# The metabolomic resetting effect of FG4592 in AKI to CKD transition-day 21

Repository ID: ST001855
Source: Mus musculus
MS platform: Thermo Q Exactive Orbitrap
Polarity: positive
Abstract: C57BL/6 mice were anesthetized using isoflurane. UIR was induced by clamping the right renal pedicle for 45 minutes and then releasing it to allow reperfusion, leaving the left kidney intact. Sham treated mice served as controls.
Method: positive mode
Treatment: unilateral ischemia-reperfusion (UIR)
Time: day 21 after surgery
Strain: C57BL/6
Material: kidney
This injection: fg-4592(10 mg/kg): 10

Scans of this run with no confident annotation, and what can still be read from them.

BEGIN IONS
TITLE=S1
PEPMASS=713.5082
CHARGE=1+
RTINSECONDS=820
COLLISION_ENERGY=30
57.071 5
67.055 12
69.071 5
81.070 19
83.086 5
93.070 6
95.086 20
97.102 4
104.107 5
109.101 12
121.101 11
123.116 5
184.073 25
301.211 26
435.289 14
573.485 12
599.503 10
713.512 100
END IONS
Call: Small ions: 123.116 C9H15+, 121.101 C9H13+, 109.101 C8H13+, 104.107 C5H14NO+, 97.102 C7H13+, 95.086 C7H11+, 93.070 C7H9+, 83.086 C6H11+, 81.070 C6H9+, 69.071 C5H9+, 67.055 C5H7+. Commonly read as 104.107 (choline), though other structures fit.

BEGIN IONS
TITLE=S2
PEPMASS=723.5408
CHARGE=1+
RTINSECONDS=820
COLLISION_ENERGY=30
57.071 16 C4H9+
67.055 6 C5H7+
69.071 5 C5H9+
71.086 17 C5H11+
81.070 13 C6H9+
83.086 11 C6H11+
85.102 14 C6H13+
86.097 34 C5H12N+
95.086 21 C7H11+
109.101 11 C8H13+
146.982 33 C2H5NaO4P+
184.073 22
239.237 7 C16H31O+
500.484 6 C34H62NO+
540.475 100 C34H63NNaO2+
541.479 21
551.501 13
664.470 9 C36H68NNaO6P+
END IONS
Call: Likely formula C39H77N2O6P ([M+Na]+, ion C39H77N2NaO6P+). Class: Sphingolipids. Estimated probability 0.89.

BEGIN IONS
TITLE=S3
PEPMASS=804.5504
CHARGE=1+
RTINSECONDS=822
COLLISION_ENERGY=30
67.055 4 C5H7+
81.070 8 C6H9+
86.097 37 C5H12N+
95.086 6 C7H11+
109.101 4
146.982 100 C2H5NaO4P+
164.992 3
184.073 70
185.077 4
188.008 3
465.237 4
599.503 13
621.485 25
622.488 6
END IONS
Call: Likely formula C44H80NO8P ([M+Na]+, ion C44H80NNaO8P+). Class: Glycerophospholipids. Estimated probability 0.74.

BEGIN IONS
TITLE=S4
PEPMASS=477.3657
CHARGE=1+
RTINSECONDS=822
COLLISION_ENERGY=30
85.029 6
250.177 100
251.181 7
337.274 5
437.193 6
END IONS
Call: Small ions: 85.029 C4H5O2+. Ranked ion formulas (unconfirmed): C23H49N4O6+ (score 0.34, explains 91%).

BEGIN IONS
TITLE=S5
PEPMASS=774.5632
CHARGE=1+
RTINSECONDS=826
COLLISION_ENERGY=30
86.097 4 C5H12N+
184.073 100 C5H15NO4P+
185.077 4
END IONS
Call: Likely formula C42H80NO9P ([M+H]+, ion C42H81NO9P+). Estimated probability 0.85.

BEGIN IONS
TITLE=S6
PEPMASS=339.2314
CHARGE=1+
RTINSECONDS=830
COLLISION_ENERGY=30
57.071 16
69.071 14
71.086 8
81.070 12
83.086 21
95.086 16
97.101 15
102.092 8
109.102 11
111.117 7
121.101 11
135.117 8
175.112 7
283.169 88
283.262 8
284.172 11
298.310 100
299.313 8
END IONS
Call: Mass differences fit C4H8 to 283.169. Small ions: 135.117 C10H15+, 121.101 C9H13+, 111.117 C8H15+, 109.102 C8H13+, 102.092 C5H12NO+, 97.101 C7H13+, 95.086 C7H11+, 83.086 C6H11+, 81.070 C6H9+, 71.086 C5H11+, 69.071 C5H9+, 57.071 C4H9+.

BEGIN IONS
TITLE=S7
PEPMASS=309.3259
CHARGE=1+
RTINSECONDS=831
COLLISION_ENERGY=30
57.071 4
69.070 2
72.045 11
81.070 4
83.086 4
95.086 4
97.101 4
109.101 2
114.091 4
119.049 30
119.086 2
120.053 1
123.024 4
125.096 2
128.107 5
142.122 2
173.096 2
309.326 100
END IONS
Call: Small ions: 109.101 C8H13+, 97.101 C7H13+, 95.086 C7H11+, 83.086 C6H11+, 81.070 C6H9+, 72.045 C3H6NO+, 69.070 C5H9+, 57.071 C4H9+.

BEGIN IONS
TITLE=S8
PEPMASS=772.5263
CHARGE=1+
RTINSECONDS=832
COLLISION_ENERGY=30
67.055 9 C5H7+
79.055 5 C6H7+
81.070 9 C6H9+
86.097 6 C5H12N+
91.055 6 C7H7+
93.070 8 C7H9+
95.086 8 C7H11+
105.070 5 C8H9+
107.086 4 C8H11+
119.086 5 C9H11+
121.101 4
131.086 4 C10H11+
133.101 4 C10H13+
184.073 100 C5H15NO4P+
195.003 11
358.368 10 C22H48NO2+
385.273 9
388.259 4
END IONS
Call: Tentative composition C45H75NO7P+. Class: Glycerophospholipids. Estimated probability 0.82.

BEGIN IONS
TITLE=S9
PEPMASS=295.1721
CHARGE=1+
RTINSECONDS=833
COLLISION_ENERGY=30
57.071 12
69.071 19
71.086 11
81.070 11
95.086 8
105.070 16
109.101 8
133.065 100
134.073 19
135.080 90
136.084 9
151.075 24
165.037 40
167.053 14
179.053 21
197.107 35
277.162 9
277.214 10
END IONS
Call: Ranked ion formulas (unconfirmed): C17H27O2S+ (score 0.88, explains 82%). Assuming C17H27O2S+: assigned ions: 277.162 C17H25OS+, 179.053 C10H11OS+, 167.053 C9H11OS+, 165.037 C9H9OS+, 151.075 C9H11O2+, 135.080 C9H11O+, 133.065 C9H9O+, 109.101 C8H13+, 105.070 C8H9+, 95.086 C7H11+, 81.070 C6H9+, 71.086 C5H11+, 69.071 C5H9+, 57.071 C4H9+.

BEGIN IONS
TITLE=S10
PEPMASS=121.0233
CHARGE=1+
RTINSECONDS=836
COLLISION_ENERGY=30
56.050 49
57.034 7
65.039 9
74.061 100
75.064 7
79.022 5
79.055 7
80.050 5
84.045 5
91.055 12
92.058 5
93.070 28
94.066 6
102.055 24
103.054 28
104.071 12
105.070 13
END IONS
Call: Unknown. The spectrum may be mixed.

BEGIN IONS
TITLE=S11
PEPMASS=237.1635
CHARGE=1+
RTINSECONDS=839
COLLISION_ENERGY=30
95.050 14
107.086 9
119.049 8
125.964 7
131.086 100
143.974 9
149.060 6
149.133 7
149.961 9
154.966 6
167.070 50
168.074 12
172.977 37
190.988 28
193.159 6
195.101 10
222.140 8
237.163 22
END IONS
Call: Tentative composition C18H21+. This spectrum alone may not be enough to confirm it. Some main peaks are unassigned, so the spectrum may be mixed. The spectrum may be mixed.

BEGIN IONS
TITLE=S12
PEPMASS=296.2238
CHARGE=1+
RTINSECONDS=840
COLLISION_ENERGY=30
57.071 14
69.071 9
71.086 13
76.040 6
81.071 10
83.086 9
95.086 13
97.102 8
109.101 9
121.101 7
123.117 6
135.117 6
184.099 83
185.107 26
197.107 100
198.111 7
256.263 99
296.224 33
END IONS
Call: Small ions: 135.117 C10H15+, 123.117 C9H15+, 121.101 C9H13+, 109.101 C8H13+, 97.102 C7H13+, 95.086 C7H11+, 83.086 C6H11+, 81.071 C6H9+, 76.040 C2H6NO2+, 71.086 C5H11+, 69.071 C5H9+.

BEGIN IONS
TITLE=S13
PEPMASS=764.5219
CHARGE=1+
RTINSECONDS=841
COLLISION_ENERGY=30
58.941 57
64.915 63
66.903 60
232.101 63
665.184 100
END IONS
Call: The ion is C43H75NO8P+. A better scan would help confirm this. Some main peaks are unassigned, so the spectrum may be mixed.

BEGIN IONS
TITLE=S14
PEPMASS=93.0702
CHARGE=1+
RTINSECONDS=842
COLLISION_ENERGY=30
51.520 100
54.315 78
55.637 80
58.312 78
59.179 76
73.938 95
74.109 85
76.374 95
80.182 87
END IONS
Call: Tentative composition C7H9+. Possibly formed in the source. Some main peaks are unassigned, so the spectrum may be mixed.
